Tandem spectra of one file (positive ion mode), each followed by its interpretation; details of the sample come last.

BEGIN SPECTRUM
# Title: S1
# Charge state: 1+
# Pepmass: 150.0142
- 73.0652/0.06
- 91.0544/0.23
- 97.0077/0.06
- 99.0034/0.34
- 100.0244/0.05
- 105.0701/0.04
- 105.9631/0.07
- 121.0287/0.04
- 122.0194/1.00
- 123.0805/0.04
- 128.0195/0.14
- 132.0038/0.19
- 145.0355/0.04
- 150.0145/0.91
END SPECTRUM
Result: Precursor loses H2O to 132.0038, CO to 122.0194. No formula scored well. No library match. Observed at 116 s.

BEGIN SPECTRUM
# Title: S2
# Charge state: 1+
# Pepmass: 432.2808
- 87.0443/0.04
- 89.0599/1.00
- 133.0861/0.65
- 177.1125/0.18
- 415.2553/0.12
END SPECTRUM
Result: Likely Nonaethylene glycol, OCCOCCOCCOCCOCCOCCOCCOCCOCCO (C18H38O10, [M+NH4]+). Estimated probability 0.88. Observed at 124 s.
Candidates for C18H38O10 [M+NH4]+, with the chance of each: 88% Nonaethylene glycol, OCCOCCOCCOCCOCCOCCOCCOCCOCCO | 12% not listed
Fragment ions: 415.2553 = C18H39O10+ (NH3 lost) | 177.1125 = C8H17O4+ (*CCOCCOCCOCCO) | 133.0861 = C6H13O3+ (*CCOCCOCCO) | 89.0599 = C4H9O2+ (*CCOCCO) | 87.0443 = C4H7O2+

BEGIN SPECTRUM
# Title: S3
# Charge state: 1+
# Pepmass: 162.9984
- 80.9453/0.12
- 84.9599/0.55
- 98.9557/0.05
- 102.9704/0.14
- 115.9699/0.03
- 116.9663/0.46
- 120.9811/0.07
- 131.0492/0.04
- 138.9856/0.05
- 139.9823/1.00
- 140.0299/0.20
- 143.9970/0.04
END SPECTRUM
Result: Reads as inorganic or metal-containing ion. This scan alone may not settle the call. Estimated probability 0.78. Observed at 122 s.

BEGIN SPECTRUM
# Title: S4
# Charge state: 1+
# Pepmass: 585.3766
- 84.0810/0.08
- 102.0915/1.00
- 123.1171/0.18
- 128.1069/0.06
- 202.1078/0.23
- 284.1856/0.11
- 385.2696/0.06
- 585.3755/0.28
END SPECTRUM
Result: Best ion formula, uncertain: C30H53N2O9+. Estimated probability 0.69. Observed at 113 s.
Candidates for C30H52N2O9 [M+H]+, with the chance of each: 10% CC1(C)CC(OC(=O)CCC(=O)OC2CC(C)(C)N(CCOC(=O)CCC(=O)O)C(C)(C)C2)CC(C)(C)N1CCO (in silico) | 90% not listed
Fragment ions: 585.3755 = precursor | 385.2696 = C20H37N2O5+ | 284.1856 = C15H26NO4+ | 202.1078 = C9H16NO4+ | 128.1069 = C7H14NO+ | 123.1171 = C9H15+ | 102.0915 = C5H12NO+ | 84.0810 = C5H10N+

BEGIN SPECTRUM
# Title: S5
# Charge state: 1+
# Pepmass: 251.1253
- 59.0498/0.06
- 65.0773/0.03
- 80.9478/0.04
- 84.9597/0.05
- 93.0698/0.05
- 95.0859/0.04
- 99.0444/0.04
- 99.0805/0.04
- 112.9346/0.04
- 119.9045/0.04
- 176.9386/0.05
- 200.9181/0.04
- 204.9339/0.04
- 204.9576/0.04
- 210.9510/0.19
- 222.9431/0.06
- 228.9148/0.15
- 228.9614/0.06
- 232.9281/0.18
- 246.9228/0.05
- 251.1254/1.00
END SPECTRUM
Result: Reads as inorganic or metal-containing ion. Estimated probability 0.80. Observed at 125 s.

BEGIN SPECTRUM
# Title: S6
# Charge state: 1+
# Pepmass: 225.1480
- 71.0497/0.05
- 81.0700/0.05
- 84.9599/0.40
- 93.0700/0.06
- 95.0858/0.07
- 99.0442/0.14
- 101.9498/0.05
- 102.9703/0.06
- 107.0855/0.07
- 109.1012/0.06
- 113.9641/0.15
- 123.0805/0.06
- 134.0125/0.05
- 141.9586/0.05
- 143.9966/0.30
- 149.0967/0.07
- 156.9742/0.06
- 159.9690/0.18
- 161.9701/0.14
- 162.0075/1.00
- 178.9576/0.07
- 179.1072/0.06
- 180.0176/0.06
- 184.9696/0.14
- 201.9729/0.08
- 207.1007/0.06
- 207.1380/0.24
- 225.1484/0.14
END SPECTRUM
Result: Best ion formula, uncertain: C13H21O3+. This scan alone may not settle the call. Some main peaks are unassigned, so the spectrum may be mixed. Observed at 120 s.

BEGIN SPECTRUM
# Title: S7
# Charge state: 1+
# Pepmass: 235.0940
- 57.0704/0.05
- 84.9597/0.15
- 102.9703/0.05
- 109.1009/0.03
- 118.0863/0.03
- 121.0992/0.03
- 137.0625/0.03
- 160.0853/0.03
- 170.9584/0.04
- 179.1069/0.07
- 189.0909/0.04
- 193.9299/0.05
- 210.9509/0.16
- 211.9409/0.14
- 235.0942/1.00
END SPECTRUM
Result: Best ion formula, uncertain: C11H16NaO4+. Another ion of the same compound would help confirm this. Observed at 118 s.

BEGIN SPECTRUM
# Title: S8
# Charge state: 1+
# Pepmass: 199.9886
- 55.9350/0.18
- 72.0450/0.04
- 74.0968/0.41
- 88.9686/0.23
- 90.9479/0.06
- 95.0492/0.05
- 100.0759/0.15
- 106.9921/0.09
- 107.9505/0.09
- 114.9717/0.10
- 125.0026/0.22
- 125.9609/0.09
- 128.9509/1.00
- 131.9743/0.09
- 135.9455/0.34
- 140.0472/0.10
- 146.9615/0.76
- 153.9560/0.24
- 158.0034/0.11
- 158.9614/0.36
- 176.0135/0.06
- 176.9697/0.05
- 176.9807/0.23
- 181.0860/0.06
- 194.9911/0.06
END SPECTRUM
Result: Reads as inorganic or metal-containing ion. Estimated probability 0.80. Observed at 120 s.

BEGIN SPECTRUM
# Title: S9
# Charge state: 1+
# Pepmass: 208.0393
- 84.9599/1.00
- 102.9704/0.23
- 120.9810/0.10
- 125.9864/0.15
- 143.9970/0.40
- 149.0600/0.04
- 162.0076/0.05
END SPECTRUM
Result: Likely calcium adduct ion: CaC7H10N3O2+. Estimated probability 0.80. Observed at 119 s.

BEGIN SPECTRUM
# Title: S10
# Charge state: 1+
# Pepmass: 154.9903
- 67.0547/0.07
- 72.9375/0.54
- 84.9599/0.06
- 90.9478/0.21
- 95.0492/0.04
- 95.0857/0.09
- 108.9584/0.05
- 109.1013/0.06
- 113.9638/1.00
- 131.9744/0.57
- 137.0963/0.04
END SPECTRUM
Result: Reads as inorganic or metal-containing ion. Estimated probability 0.80. Observed at 115 s.

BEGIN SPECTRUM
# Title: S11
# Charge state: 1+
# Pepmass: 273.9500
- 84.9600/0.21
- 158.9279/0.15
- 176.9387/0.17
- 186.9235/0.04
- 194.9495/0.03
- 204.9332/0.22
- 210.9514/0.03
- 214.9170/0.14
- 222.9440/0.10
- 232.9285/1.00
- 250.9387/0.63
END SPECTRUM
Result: Reads as inorganic or metal-containing ion. Estimated probability 0.80. Observed at 117 s.

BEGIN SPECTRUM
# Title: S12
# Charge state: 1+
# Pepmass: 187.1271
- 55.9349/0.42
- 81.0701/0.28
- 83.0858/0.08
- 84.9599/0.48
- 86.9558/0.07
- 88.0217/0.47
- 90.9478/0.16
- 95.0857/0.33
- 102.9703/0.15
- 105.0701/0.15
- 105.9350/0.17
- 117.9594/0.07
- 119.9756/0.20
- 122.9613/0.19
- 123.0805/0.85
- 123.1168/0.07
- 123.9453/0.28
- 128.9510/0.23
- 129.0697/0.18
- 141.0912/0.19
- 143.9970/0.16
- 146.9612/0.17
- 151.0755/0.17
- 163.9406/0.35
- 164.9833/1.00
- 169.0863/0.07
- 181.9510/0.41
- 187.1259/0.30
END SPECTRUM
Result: Best ion formula, uncertain: C9H19N2S+. The call may need more than this one scan. Some main peaks are unassigned, so the spectrum may be mixed. Observed at 125 s.

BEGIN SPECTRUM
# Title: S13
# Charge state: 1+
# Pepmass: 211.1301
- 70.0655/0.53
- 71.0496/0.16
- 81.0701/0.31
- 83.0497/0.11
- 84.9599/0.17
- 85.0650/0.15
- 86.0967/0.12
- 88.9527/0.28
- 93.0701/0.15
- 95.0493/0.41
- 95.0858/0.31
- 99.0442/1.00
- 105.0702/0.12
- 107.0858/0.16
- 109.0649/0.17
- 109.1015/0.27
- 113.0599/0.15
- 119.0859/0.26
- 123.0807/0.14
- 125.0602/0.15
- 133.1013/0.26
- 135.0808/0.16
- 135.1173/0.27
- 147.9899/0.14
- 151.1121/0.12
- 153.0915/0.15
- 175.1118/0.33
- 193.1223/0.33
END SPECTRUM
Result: Fragments with one fitting formula: 153.0915 C9H13O2+, 135.0808 C9H11O+, 85.0650 C5H9O+, 71.0496 C4H7O+. No formula scored well. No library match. Observed at 114 s.

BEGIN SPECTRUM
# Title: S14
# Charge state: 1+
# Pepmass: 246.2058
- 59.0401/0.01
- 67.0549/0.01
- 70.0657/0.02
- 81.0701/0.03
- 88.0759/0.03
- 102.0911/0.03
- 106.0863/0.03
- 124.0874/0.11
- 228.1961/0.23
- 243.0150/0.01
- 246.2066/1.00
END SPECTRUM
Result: Best ion formula, uncertain: C13H28NO3+. Estimated probability 0.87. Observed at 123 s.
Fragment ions: 246.2066 = precursor | 228.1961 = C13H26NO2+ (H2O lost) | 106.0863 = C4H12NO2+ (C9H16O lost) | 102.0911 = C5H12NO+ (C8H16O2 lost) | 88.0759 = C4H10NO+ (C9H18O2 lost) | 81.0701 = C6H9+ (C7H19NO3 lost) | 70.0657 = C4H8N+ (C9H20O3 lost) | 67.0549 = C5H7+ (C8H21NO3 lost)

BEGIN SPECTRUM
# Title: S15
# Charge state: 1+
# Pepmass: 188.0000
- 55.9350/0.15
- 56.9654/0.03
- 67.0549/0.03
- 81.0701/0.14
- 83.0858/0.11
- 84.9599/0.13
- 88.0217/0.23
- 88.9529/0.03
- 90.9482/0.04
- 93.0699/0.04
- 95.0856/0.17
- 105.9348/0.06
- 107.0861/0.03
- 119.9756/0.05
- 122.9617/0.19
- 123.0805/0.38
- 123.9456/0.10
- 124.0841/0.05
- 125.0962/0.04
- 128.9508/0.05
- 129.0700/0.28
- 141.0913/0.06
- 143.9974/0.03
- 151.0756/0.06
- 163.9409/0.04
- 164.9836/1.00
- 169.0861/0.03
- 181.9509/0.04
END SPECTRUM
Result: No formula scored well. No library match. Observed at 117 s.

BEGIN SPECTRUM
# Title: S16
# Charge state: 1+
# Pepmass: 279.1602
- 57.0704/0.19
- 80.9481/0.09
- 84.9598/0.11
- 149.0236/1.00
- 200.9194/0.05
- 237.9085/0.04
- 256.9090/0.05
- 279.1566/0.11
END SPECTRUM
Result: Likely Diisobutyl phthalate, CC(C)COC(=O)c1ccccc1C(=O)OCC(C)C or a close isomer (C16H22O4, [M+H]+). Estimated probability 0.78. Observed at 116 s.
Candidates for C16H22O4 [M+H]+, with the chance of each: 30% Dibutyl phthalate, CCCCOC(=O)c1ccccc1C(=O)OCCCC | 10% Diisobutyl phthalate, CC(C)COC(=O)c1ccccc1C(=O)OCC(C)C | 60% not listed
Fragment ions: 279.1566 = precursor | 149.0236 = C8H5O3+ (C8H18O lost) | 57.0704 = C4H9+

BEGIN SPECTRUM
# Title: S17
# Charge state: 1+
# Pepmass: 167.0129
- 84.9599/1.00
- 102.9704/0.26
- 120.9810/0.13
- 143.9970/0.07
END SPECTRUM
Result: Reads as inorganic or metal-containing ion. Estimated probability 0.80. Observed at 118 s.

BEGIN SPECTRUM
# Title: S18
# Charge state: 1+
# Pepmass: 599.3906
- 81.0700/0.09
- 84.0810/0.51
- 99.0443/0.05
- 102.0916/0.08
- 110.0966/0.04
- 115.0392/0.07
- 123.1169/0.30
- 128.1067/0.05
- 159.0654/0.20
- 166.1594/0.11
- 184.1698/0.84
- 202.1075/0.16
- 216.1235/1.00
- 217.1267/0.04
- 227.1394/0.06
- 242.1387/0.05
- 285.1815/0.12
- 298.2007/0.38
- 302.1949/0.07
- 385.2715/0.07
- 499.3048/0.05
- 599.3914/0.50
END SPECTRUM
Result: Best ion formula, uncertain: C31H55N2O9+. Estimated probability 0.67. Observed at 124 s.
Fragment ions: 599.3914 = precursor | 499.3048 = C30H43O6+ (CH12N2O3 lost) | 385.2715 = C20H37N2O5+ | 298.2007 = C16H28NO4+ | 285.1815 = C14H25N2O4+ | 242.1387 = C12H20NO4+ | 227.1394 = C11H19N2O3+ | 216.1235 = C10H18NO4+ | 202.1075 = C9H16NO4+ | 184.1698 = C11H22NO+ | 166.1594 = C11H20N+ | 159.0654 = C7H11O4+ | 128.1067 = C7H14NO+ | 123.1169 = C9H15+ | 115.0392 = C5H7O3+ | 110.0966 = C7H12N+ | 102.0916 = C5H12NO+ | 99.0443 = C5H7O2+ | 84.0810 = C5H10N+ | 81.0700 = C6H9+

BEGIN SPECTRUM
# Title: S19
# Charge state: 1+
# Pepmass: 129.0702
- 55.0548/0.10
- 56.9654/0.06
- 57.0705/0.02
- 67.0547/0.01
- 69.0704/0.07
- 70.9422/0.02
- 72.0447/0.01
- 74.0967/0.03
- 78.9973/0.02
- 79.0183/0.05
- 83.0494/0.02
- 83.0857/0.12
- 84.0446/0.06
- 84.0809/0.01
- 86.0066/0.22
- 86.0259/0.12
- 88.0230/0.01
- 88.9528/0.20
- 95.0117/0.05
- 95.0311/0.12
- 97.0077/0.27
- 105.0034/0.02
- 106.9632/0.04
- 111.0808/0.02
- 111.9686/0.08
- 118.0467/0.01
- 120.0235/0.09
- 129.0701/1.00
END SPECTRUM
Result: Best ion formula, uncertain: C10H9+. Observed at 115 s.

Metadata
Mass spectrometer: Q Exactive
Method: C18 positive ESI, Q Exactive
Run type: blank
Project: Amerindians UrbanizationGradient
